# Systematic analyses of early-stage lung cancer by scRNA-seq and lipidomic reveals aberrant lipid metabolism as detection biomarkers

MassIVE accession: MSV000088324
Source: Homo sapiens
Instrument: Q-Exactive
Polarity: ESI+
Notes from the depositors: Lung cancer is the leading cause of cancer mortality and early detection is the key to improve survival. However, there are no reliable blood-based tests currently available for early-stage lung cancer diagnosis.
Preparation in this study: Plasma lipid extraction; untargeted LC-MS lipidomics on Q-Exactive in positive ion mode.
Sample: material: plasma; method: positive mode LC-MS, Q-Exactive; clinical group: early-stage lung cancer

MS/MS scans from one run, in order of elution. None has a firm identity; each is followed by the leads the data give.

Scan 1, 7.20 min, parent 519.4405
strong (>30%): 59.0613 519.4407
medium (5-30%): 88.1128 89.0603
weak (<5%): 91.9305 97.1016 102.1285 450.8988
The ion is C31H60NaO4+. Another ion of the same compound would help confirm this.

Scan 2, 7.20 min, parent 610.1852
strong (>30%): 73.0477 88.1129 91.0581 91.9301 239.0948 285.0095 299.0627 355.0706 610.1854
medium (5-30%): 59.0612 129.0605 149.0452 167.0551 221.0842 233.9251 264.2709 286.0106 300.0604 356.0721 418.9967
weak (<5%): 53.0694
Reads as siloxane background ion. Estimated probability 0.95.

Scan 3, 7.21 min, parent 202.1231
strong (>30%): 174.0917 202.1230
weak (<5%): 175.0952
[M+H]+ of C13H15NO; best candidate, uncertain: 6-ethoxy-2,4-dimethylquinoline, CCOc1ccc2nc(C)cc(C)c2c1. Likely class: Quinolines and derivatives. Estimated probability 0.67.
Possible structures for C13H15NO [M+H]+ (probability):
  6-ethoxy-2,4-dimethylquinoline, CCOc1ccc2nc(C)cc(C)c2c1, p=0.67
  something else, p=0.33
Peak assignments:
  202.1230 precursor
  174.0917 C11H12NO+

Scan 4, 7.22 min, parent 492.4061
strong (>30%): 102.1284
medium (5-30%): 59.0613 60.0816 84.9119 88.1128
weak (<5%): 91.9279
Best ion formula, uncertain: C30H54NO4+. Estimated probability 0.65.
Peak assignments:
  102.1284 C6H16N+
  88.1128 C5H14N+
  60.0816 C3H10N+

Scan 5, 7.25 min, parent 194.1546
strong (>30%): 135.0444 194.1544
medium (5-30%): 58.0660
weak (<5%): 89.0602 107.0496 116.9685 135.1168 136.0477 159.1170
Ion C12H20NO+, likely [M+H]+ of C12H19NO; structure open.

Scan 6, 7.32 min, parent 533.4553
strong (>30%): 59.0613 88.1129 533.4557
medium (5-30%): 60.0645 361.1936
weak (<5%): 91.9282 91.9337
The ion is C32H62NaO4+. Another ion of the same compound would help confirm this. Much of the strong signal is not assigned to this ion.

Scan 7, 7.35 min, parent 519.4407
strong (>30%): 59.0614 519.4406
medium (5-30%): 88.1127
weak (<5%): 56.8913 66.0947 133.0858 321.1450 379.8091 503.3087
Best ion formula, uncertain: C31H60NaO4+. Another ion of the same compound would help confirm this.

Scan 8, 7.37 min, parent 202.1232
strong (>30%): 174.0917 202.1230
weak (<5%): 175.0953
[M+H]+ of C13H15NO; best candidate, uncertain: 6-ethoxy-2,4-dimethylquinoline, CCOc1ccc2nc(C)cc(C)c2c1. Likely class: Quinolines and derivatives. Estimated probability 0.67.
Possible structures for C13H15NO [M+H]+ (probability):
  6-ethoxy-2,4-dimethylquinoline, CCOc1ccc2nc(C)cc(C)c2c1, p=0.67
  something else, p=0.33
Peak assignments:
  202.1230 precursor
  174.0917 C11H12NO+

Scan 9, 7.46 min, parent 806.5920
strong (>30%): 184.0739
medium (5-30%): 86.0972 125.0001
Tentatively the lipid PC 35:1;O2 (C43H84NO10P, [M+H]+). Estimated probability 0.57.
Peak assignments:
  184.0739 C5H15NO4P+
  125.0001 C2H6O4P+
  86.0972 C5H12N+

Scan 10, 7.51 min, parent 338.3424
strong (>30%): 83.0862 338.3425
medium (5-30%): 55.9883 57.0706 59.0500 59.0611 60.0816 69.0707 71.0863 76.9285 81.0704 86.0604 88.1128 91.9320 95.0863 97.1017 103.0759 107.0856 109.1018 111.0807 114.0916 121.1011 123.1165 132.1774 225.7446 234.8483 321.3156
Ion C22H44NO+, likely [M+H]+ of C22H43NO; structure open. Estimated probability 0.75.
Peak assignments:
  338.3425 precursor
  321.3156 C22H41O+
  123.1165 C9H15+
  121.1011 C9H13+
  114.0916 C6H12NO+
  111.0807 C7H11O+
  109.1018 C8H13+
  107.0856 C8H11+
  97.1017 C7H13+
  95.0863 C7H11+
  88.1128 C5H14N+
  86.0604 C4H8NO+
  83.0862 C6H11+
  81.0704 C6H9+
  71.0863 C5H11+
  69.0707 C5H9+
  60.0816 C3H10N+
  59.0500 C3H7O+
  57.0706 C4H9+

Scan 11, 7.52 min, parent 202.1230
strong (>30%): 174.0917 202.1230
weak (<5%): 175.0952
[M+H]+ of C13H15NO; best candidate, uncertain: 6-ethoxy-2,4-dimethylquinoline, CCOc1ccc2nc(C)cc(C)c2c1. Likely class: Quinolines and derivatives. Estimated probability 0.67.
Possible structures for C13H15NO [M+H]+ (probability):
  6-ethoxy-2,4-dimethylquinoline, CCOc1ccc2nc(C)cc(C)c2c1, p=0.67
  something else, p=0.33
Peak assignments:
  202.1230 precursor
  174.0917 C11H12NO+

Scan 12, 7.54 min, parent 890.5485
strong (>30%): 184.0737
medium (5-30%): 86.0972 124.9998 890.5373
Best ion formula, uncertain: C47H82NNaO11P+. Another ion of the same compound would help confirm this. Estimated probability 0.76.
Peak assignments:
  86.0972 C5H12N+

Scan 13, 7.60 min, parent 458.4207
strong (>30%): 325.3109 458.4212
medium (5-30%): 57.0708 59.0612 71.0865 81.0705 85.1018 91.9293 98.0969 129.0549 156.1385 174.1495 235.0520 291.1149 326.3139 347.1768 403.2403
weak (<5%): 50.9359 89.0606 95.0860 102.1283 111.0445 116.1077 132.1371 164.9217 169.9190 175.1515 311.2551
Best ion formula, uncertain: C27H56NO4+. This scan alone may not settle the call. Estimated probability 0.77.
Peak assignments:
  458.4212 precursor
  325.3109 C21H41O2+
  174.1495 C9H20NO2+
  156.1385 C9H18NO+
  129.0549 C6H9O3+
  111.0445 C6H7O2+
  95.0860 C7H11+
  85.1018 C6H13+
  81.0705 C6H9+
  71.0865 C5H11+
  57.0708 C4H9+

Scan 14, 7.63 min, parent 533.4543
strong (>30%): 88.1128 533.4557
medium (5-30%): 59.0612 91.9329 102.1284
The ion is C32H62NaO4+. Another ion of the same compound would help confirm this. Much of the strong signal is not assigned to this ion.

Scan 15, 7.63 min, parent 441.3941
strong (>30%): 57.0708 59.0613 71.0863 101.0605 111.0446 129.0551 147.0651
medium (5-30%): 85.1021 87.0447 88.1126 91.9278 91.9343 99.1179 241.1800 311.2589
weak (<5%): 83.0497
Ion C27H53O4+, likely [M+H]+ of C27H52O4; structure open. Likely class: Fatty Acyls. Estimated probability 0.90.
Possible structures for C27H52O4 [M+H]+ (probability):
  CCCCCCCCCCCCCOC(=O)CCCCC(=O)OCCCCCCCC (in silico), p=0.14
  something else, p=0.86
Peak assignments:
  311.2589 C19H35O3+
  241.1800 C14H25O3+
  147.0651 C6H11O4+
  129.0551 C6H9O3+
  111.0446 C6H7O2+
  101.0605 C5H9O2+
  99.1179 C7H15+
  87.0447 C4H7O2+
  85.1021 C6H13+
  83.0497 C5H7O+
  71.0863 C5H11+
  57.0708 C4H9+

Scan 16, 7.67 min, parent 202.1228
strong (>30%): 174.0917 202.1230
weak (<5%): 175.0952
[M+H]+ of C13H15NO; best candidate, uncertain: 6-ethoxy-2,4-dimethylquinoline, CCOc1ccc2nc(C)cc(C)c2c1. Likely class: Quinolines and derivatives. Estimated probability 0.67.
Possible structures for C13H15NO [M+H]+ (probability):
  6-ethoxy-2,4-dimethylquinoline, CCOc1ccc2nc(C)cc(C)c2c1, p=0.67
  something else, p=0.33
Peak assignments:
  202.1230 precursor
  174.0917 C11H12NO+

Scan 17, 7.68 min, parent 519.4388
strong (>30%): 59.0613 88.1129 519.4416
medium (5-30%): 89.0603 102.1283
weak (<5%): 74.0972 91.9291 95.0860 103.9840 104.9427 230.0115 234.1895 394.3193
The ion is C31H60NaO4+. Another ion of the same compound would help confirm this.

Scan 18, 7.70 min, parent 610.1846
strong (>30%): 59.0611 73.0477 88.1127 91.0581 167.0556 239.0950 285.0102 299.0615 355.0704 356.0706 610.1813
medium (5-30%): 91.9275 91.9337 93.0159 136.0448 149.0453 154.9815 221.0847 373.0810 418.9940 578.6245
Reads as siloxane background ion. Estimated probability 0.95.

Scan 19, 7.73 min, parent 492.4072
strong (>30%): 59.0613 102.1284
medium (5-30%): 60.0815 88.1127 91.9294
Best ion formula, uncertain: C30H54NO4+. Estimated probability 0.65.
Peak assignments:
  102.1284 C6H16N+
  88.1127 C5H14N+
  60.0815 C3H10N+
